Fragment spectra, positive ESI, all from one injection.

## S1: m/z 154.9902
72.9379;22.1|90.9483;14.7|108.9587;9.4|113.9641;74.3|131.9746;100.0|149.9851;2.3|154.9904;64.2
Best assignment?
Likely inorganic or metal-containing ion. Confidence 0.80. Retention time: 11.3 min.

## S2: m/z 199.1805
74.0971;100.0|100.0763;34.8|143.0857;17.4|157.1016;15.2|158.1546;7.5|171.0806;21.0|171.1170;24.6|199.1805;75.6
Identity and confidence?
Ion C11H23N2O+, likely [M+H]+ of C11H22N2O; structure open. Confidence 0.84. Retention time: 11.4 min.
Fragment ions: 74.0971: C4H12N+; 100.0763: C5H10NO+ loss of C6H13N; 158.1546: C9H20NO+ loss of C2H3N; 199.1805: C11H23N2O+ (precursor)

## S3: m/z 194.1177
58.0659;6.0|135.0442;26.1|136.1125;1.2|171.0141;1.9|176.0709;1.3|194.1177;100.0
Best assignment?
Tentatively (4-carboxyphenyl)methyl-trimethylazanium, C[N+](C)(C)Cc1ccc(C(=O)O)cc1 or a related isomer (C11H16NO2, [M]+). Confidence 0.52. Retention time: 11.4 min.
Fragment ions: 58.0659: C3H8N+; 135.0442: C8H7O2+ loss of C3H9N; 136.1125: C9H14N+ loss of C2H2O2; 194.1177: C11H16NO2+ (precursor)
Possible structures for C11H16NO2 [M]+ (probability): (4-carboxyphenyl)methyl-trimethylazanium, C[N+](C)(C)Cc1ccc(C(=O)O)cc1 0.34; (3-carboxyphenyl)methyl-trimethylazanium, C[N+](C)(C)Cc1cccc(C(=O)O)c1 0.06; something else 0.60

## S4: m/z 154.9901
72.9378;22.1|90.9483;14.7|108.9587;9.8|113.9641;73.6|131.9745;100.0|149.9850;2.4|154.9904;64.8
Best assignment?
Likely inorganic or metal-containing ion. Confidence 0.80. Retention time: 11.5 min.

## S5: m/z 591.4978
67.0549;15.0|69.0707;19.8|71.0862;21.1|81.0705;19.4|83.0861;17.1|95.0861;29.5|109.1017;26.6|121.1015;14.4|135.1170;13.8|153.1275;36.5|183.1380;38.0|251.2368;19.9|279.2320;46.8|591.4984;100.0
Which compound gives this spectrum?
Tentative composition C37H67O5+. Retention time: 11.5 min.
Fragment ions: 67.0549: C5H7+; 69.0707: C5H9+; 71.0862: C5H11+; 81.0705: C6H9+; 83.0861: C6H11+; 95.0861: C7H11+; 109.1017: C8H13+; 121.1015: C9H13+; 135.1170: C10H15+; 153.1275: C10H17O+; 183.1380: C11H19O2+; 279.2320: C18H31O2+; 591.4984: C37H67O5+ (precursor)

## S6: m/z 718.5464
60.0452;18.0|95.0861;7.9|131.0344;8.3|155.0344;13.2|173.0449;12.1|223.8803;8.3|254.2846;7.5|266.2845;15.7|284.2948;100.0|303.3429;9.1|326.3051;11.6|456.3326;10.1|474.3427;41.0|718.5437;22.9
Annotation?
Tentative composition C39H76NO10+. Confidence 0.53. Retention time: 11.5 min.
Fragment ions: 60.0452: C2H6NO+; 95.0861: C7H11+; 131.0344: C5H7O4+; 155.0344: C7H7O4+; 173.0449: C7H9O5+; 254.2846: C17H36N+; 266.2845: C18H36N+; 284.2948: C18H38NO+; 456.3326: C25H46NO6+; 474.3427: C25H48NO7+; 718.5437: C39H76NO10+ (precursor)

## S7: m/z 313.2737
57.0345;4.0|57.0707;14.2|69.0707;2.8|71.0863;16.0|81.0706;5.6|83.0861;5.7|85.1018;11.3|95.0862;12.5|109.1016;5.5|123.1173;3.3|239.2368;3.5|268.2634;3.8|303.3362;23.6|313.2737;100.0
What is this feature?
Ion formula C19H37O3+; adduct and structure open. Confidence 1.00. Retention time: 11.6 min.
Fragment ions: 57.0345: C3H5O+; 57.0707: C4H9+; 69.0707: C5H9+; 71.0863: C5H11+; 81.0706: C6H9+; 83.0861: C6H11+; 85.1018: C6H13+; 95.0862: C7H11+; 109.1016: C8H13+; 123.1173: C9H15+; 239.2368: C16H31O+ loss of C3H6O2; 313.2737: C19H37O3+ (precursor)

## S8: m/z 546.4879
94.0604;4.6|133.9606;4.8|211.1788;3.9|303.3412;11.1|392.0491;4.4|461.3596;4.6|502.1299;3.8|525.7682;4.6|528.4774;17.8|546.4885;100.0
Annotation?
Tentative composition C35H64NO3+. Retention time: 11.6 min.

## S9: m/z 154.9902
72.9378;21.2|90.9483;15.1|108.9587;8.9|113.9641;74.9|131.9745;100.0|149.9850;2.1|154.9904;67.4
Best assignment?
Likely inorganic or metal-containing ion. Confidence 0.80. Retention time: 11.6 min.

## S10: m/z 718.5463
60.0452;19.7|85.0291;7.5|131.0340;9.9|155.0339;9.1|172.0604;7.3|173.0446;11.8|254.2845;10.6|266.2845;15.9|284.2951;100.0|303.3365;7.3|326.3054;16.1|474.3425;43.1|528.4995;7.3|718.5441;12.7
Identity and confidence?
Tentative composition C39H76NO10+. Confidence 0.53. Retention time: 11.6 min.
Fragment ions: 60.0452: C2H6NO+; 85.0291: C4H5O2+; 131.0340: C5H7O4+; 155.0339: C7H7O4+; 172.0604: C7H10NO4+; 173.0446: C7H9O5+; 254.2845: C17H36N+; 266.2845: C18H36N+; 284.2951: C18H38NO+; 326.3054: C20H40NO2+; 474.3425: C25H48NO7+; 528.4995: C32H66NO4+; 718.5441: C39H76NO10+ (precursor)

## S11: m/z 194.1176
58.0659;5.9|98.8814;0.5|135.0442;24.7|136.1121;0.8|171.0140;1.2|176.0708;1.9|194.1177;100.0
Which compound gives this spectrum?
Tentatively (4-carboxyphenyl)methyl-trimethylazanium, C[N+](C)(C)Cc1ccc(C(=O)O)cc1 or a related isomer (C11H16NO2, [M]+). Confidence 0.52. Retention time: 11.6 min.
Fragment ions: 58.0659: C3H8N+; 135.0442: C8H7O2+ loss of C3H9N; 194.1177: C11H16NO2+ (precursor)
Possible structures for C11H16NO2 [M]+ (probability): (4-carboxyphenyl)methyl-trimethylazanium, C[N+](C)(C)Cc1ccc(C(=O)O)cc1 0.34; (3-carboxyphenyl)methyl-trimethylazanium, C[N+](C)(C)Cc1cccc(C(=O)O)c1 0.06; something else 0.60

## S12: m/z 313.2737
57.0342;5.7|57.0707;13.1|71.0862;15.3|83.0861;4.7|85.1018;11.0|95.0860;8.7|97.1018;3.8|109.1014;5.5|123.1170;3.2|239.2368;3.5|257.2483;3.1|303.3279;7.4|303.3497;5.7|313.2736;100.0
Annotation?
Probably MG 16:0, C19H38O4, as [M+H-H2O]+. Confidence 0.81. Retention time: 11.7 min.
Fragment ions: 57.0342: C3H5O+; 57.0707: C4H9+; 71.0862: C5H11+; 83.0861: C6H11+; 85.1018: C6H13+; 95.0860: C7H11+; 97.1018: C7H13+; 109.1014: C8H13+; 123.1170: C9H15+; 239.2368: C16H31O+ loss of C3H6O2; 257.2483: C16H33O2+ loss of C3H4O; 313.2736: C19H37O3+ (precursor)

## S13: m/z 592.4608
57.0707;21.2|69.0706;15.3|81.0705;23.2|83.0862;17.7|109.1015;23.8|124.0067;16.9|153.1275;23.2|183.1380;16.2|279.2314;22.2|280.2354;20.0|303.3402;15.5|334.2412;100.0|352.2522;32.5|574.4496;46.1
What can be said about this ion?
Tentative composition C32H66NO6S+. Confidence 0.81. Retention time: 11.7 min.
Fragment ions: 57.0707: C4H9+; 69.0706: C5H9+; 81.0705: C6H9+; 83.0862: C6H11+; 109.1015: C8H13+; 124.0067: C2H6NO3S+; 153.1275: C10H17O+; 183.1380: C11H19O2+; 334.2412: C17H36NO3S+; 352.2522: C17H38NO4S+; 574.4496: C32H64NO5S+ loss of H2O

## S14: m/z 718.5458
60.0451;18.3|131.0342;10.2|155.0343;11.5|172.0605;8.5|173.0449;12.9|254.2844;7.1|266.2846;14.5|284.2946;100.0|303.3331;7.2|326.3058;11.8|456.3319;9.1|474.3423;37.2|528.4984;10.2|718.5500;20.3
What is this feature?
Tentative composition C39H76NO10+. Confidence 0.53. Retention time: 11.7 min.
Fragment ions: 60.0451: C2H6NO+; 131.0342: C5H7O4+; 155.0343: C7H7O4+; 172.0605: C7H10NO4+; 173.0449: C7H9O5+; 254.2844: C17H36N+; 266.2846: C18H36N+; 284.2946: C18H38NO+; 326.3058: C20H40NO2+; 456.3319: C25H46NO6+; 474.3423: C25H48NO7+; 528.4984: C32H66NO4+; 718.5500: C39H76NO10+ (precursor)

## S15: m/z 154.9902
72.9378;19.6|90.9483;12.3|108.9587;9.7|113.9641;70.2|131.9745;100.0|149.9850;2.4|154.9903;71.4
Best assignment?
Likely inorganic or metal-containing ion. Confidence 0.80. Retention time: 11.7 min.

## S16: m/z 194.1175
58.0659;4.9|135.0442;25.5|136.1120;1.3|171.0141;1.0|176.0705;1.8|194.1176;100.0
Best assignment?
Tentatively (4-carboxyphenyl)methyl-trimethylazanium, C[N+](C)(C)Cc1ccc(C(=O)O)cc1 or a related isomer (C11H16NO2, [M]+). Confidence 0.52. Retention time: 11.7 min.
Fragment ions: 58.0659: C3H8N+; 135.0442: C8H7O2+ loss of C3H9N; 136.1120: C9H14N+ loss of C2H2O2; 194.1176: C11H16NO2+ (precursor)
Possible structures for C11H16NO2 [M]+ (probability): (4-carboxyphenyl)methyl-trimethylazanium, C[N+](C)(C)Cc1ccc(C(=O)O)cc1 0.34; (3-carboxyphenyl)methyl-trimethylazanium, C[N+](C)(C)Cc1cccc(C(=O)O)c1 0.06; something else 0.60

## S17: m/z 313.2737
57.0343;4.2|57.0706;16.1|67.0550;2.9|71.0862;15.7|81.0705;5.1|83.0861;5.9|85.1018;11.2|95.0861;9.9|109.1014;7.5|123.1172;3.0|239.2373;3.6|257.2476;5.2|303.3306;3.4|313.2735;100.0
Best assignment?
Probably MG 16:0, C19H38O4, as [M+H-H2O]+. Confidence 0.82. Retention time: 11.8 min.
Fragment ions: 57.0343: C3H5O+; 57.0706: C4H9+; 67.0550: C5H7+; 71.0862: C5H11+; 81.0705: C6H9+; 83.0861: C6H11+; 85.1018: C6H13+; 95.0861: C7H11+; 109.1014: C8H13+; 123.1172: C9H15+; 239.2373: C16H31O+ loss of C3H6O2; 257.2476: C16H33O2+ loss of C3H4O; 313.2735: C19H37O3+ (precursor)

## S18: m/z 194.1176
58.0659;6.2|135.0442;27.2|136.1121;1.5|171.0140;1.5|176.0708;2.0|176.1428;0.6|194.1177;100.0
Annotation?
Tentatively (4-carboxyphenyl)methyl-trimethylazanium, C[N+](C)(C)Cc1ccc(C(=O)O)cc1 or a related isomer (C11H16NO2, [M]+). Confidence 0.52. Retention time: 11.9 min.
Fragment ions: 58.0659: C3H8N+; 135.0442: C8H7O2+ loss of C3H9N; 136.1121: C9H14N+ loss of C2H2O2; 194.1177: C11H16NO2+ (precursor)
Possible structures for C11H16NO2 [M]+ (probability): (4-carboxyphenyl)methyl-trimethylazanium, C[N+](C)(C)Cc1ccc(C(=O)O)cc1 0.34; (3-carboxyphenyl)methyl-trimethylazanium, C[N+](C)(C)Cc1cccc(C(=O)O)c1 0.06; something else 0.60

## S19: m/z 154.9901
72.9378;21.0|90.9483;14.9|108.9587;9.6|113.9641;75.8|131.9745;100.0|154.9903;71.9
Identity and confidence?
Likely inorganic or metal-containing ion. Confidence 0.80. Retention time: 11.9 min.

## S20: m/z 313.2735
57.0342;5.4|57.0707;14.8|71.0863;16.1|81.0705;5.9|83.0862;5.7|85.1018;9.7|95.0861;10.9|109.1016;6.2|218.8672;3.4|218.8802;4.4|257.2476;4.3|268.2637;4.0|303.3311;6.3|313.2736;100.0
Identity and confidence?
Low-mass fragments fit 109.1016 C8H13+, 95.0861 C7H11+, 85.1018 C6H13+, 83.0862 C6H11+, 81.0705 C6H9+, 71.0863 C5H11+, 57.0707 C4H9+, 57.0342 C3H5O+. Formula: undetermined. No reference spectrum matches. Retention time: 11.9 min.

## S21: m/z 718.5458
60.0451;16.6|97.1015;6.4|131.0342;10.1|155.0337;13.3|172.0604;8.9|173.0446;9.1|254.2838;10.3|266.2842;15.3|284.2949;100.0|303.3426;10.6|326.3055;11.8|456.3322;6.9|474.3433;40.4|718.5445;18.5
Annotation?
Tentative composition C39H76NO10+. Confidence 0.53. Retention time: 11.9 min.
Fragment ions: 60.0451: C2H6NO+; 97.1015: C7H13+; 131.0342: C5H7O4+; 155.0337: C7H7O4+; 172.0604: C7H10NO4+; 173.0446: C7H9O5+; 266.2842: C18H36N+; 284.2949: C18H38NO+; 326.3055: C20H40NO2+; 456.3322: C25H46NO6+; 474.3433: C25H48NO7+; 718.5445: C39H76NO10+ (precursor)

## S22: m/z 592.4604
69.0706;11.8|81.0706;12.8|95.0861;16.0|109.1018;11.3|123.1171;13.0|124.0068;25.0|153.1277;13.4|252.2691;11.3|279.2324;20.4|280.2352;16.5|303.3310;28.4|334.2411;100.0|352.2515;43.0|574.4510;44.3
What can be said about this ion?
Tentatively CC(C)CCCCCCCCCCCC(O)C(CS(=O)(=O)O)NC(=O)C(O)CCCCCCCCCCC(C)C or a related isomer (C32H65NO6S, [M+H]+). Class: Fatty Acyls. Confidence 0.51. Retention time: 11.9 min.
Fragment ions: 69.0706: C5H9+; 81.0706: C6H9+; 95.0861: C7H11+; 109.1018: C8H13+; 123.1171: C9H15+; 124.0068: C2H6NO3S+; 153.1277: C10H17O+; 252.2691: C17H34N+; 279.2324: C18H31O2+; 334.2411: C17H36NO3S+; 352.2515: C17H38NO4S+; 574.4510: C32H64NO5S+ loss of H2O
Possible structures for C32H65NO6S [M+H]+ (probability): CC(C)CCCCCCCCCCCC(O)C(CS(=O)(=O)O)NC(=O)C(O)CCCCCCCCCCC(C)C 0.22; CCCCCCCCCCCCCCC(O)C(CS(=O)(=O)O)NC(=O)C(O)CCCCCCCCCCCCC 0.12; something else 0.66

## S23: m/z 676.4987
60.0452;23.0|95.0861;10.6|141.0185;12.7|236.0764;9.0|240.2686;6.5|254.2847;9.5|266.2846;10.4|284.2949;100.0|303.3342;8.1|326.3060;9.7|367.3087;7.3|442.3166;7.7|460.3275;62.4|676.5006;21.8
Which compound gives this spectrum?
Ion C36H70NO10+, likely [M+H]+ of C36H69NO10; structure open. Confidence 0.74. Retention time: 12.0 min.
Fragment ions: 60.0452: C2H6NO+; 95.0861: C7H11+; 141.0185: C6H5O4+; 236.0764: C8H14NO7+; 240.2686: C16H34N+; 254.2847: C17H36N+; 266.2846: C18H36N+; 284.2949: C18H38NO+; 326.3060: C20H40NO2+; 442.3166: C24H44NO6+; 460.3275: C24H46NO7+; 676.5006: C36H70NO10+ (precursor)

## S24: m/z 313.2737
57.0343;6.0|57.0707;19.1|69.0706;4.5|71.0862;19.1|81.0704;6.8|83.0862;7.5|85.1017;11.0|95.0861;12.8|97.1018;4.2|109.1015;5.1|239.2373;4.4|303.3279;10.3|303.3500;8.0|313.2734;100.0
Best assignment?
Probably MG 16:0, C19H38O4, as [M+H-H2O]+. Confidence 0.82. Retention time: 12.0 min.
Fragment ions: 57.0343: C3H5O+; 57.0707: C4H9+; 69.0706: C5H9+; 71.0862: C5H11+; 81.0704: C6H9+; 83.0862: C6H11+; 85.1017: C6H13+; 95.0861: C7H11+; 97.1018: C7H13+; 109.1015: C8H13+; 239.2373: C16H31O+ loss of C3H6O2; 313.2734: C19H37O3+ (precursor)

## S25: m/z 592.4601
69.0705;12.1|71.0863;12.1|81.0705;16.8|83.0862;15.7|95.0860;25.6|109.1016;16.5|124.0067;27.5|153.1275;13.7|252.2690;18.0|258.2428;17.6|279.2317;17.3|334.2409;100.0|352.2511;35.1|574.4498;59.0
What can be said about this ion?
Tentatively CC(C)CCCCCCCCCCCC(O)C(CS(=O)(=O)O)NC(=O)C(O)CCCCCCCCCCC(C)C or a related isomer (C32H65NO6S, [M+H]+). Confidence 0.51. Retention time: 12.1 min.
Fragment ions: 69.0705: C5H9+; 71.0863: C5H11+; 81.0705: C6H9+; 83.0862: C6H11+; 95.0860: C7H11+; 109.1016: C8H13+; 124.0067: C2H6NO3S+; 153.1275: C10H17O+; 252.2690: C17H34N+; 258.2428: C15H32NO2+; 279.2317: C18H31O2+; 334.2409: C17H36NO3S+; 574.4498: C32H64NO5S+ loss of H2O
Possible structures for C32H65NO6S [M+H]+ (probability): CC(C)CCCCCCCCCCCC(O)C(CS(=O)(=O)O)NC(=O)C(O)CCCCCCCCCCC(C)C 0.22; CCCCCCCCCCCCCCC(O)C(CS(=O)(=O)O)NC(=O)C(O)CCCCCCCCCCCCC 0.12; something else 0.66

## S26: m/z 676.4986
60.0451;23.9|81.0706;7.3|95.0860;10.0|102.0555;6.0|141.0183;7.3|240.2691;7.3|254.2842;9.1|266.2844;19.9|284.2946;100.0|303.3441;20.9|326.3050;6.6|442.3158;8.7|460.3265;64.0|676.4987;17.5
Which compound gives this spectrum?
Ion C36H70NO10+, likely [M+H]+ of C36H69NO10; structure open. Confidence 0.72. Retention time: 12.1 min.
Fragment ions: 60.0451: C2H6NO+; 81.0706: C6H9+; 95.0860: C7H11+; 102.0555: C4H8NO2+; 141.0183: C6H5O4+; 240.2691: C16H34N+; 254.2842: C17H36N+; 266.2844: C18H36N+; 284.2946: C18H38NO+; 676.4987: C36H70NO10+ (precursor)

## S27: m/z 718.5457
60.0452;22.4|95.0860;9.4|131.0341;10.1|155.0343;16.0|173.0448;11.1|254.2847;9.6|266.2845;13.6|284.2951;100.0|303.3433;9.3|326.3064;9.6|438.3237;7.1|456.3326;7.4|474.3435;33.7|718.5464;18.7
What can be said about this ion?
Tentative composition C39H76NO10+. Confidence 0.53. Retention time: 12.1 min.
Fragment ions: 60.0452: C2H6NO+; 95.0860: C7H11+; 131.0341: C5H7O4+; 155.0343: C7H7O4+; 173.0448: C7H9O5+; 254.2847: C17H36N+; 266.2845: C18H36N+; 284.2951: C18H38NO+; 326.3064: C20H40NO2+; 456.3326: C25H46NO6+; 474.3435: C25H48NO7+; 718.5464: C39H76NO10+ (precursor)

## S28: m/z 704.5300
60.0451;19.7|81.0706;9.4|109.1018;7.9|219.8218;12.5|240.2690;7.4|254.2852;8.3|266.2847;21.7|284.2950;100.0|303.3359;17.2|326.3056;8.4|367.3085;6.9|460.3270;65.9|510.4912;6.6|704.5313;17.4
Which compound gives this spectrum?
Tentatively Alpha-Galactouronosylceramide II, CCCCCCCCCCCCCCCC(O)C(COC1OC(C(=O)O)C(O)C(O)C1O)NC(=O)C(O)CCCCCCCCCCCC or a related isomer (C38H73NO10, [M+H]+). Confidence 0.54. Retention time: 12.2 min.
Fragment ions: 60.0451: C2H6NO+; 81.0706: C6H9+; 109.1018: C8H13+; 240.2690: C16H34N+; 254.2852: C17H36N+; 266.2847: C18H36N+; 284.2950: C18H38NO+; 326.3056: C20H40NO2+; 460.3270: C24H46NO7+; 510.4912: C32H64NO3+; 704.5313: C38H74NO10+ (precursor)
Possible structures for C38H73NO10 [M+H]+ (probability): Alpha-Galactouronosylceramide II, CCCCCCCCCCCCCCCC(O)C(COC1OC(C(=O)O)C(O)C(O)C1O)NC(=O)C(O)CCCCCCCCCCCC 0.54; something else 0.46

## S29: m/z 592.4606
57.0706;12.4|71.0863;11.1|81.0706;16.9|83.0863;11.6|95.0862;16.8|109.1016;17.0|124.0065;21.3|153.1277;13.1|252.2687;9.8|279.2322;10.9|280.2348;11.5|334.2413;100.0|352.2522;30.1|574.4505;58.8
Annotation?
Tentatively CC(C)CCCCCCCCCCCC(O)C(CS(=O)(=O)O)NC(=O)C(O)CCCCCCCCCCC(C)C or a related isomer (C32H65NO6S, [M+H]+). Confidence 0.51. Retention time: 12.2 min.
Fragment ions: 57.0706: C4H9+; 71.0863: C5H11+; 81.0706: C6H9+; 83.0863: C6H11+; 95.0862: C7H11+; 109.1016: C8H13+; 124.0065: C2H6NO3S+; 153.1277: C10H17O+; 252.2687: C17H34N+; 279.2322: C18H31O2+; 334.2413: C17H36NO3S+; 352.2522: C17H38NO4S+; 574.4505: C32H64NO5S+ loss of H2O
Possible structures for C32H65NO6S [M+H]+ (probability): CC(C)CCCCCCCCCCCC(O)C(CS(=O)(=O)O)NC(=O)C(O)CCCCCCCCCCC(C)C 0.22; CCCCCCCCCCCCCCC(O)C(CS(=O)(=O)O)NC(=O)C(O)CCCCCCCCCCCCC 0.12; something else 0.66

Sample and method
MS platform: Orbitrap QExactive HF
Study design: Interlaboratory comparison of LC-MS/MS analysis of marine dissolved organic matter and algal extracts. Samples include algal extract, a marine DOM mixture, and their mixtures at different ratios, with blanks and QC.
Run type: blank
Title: DOM Interlab-LCMS 2021 - lab15
Keywords: DOM, Interlab Study
MassIVE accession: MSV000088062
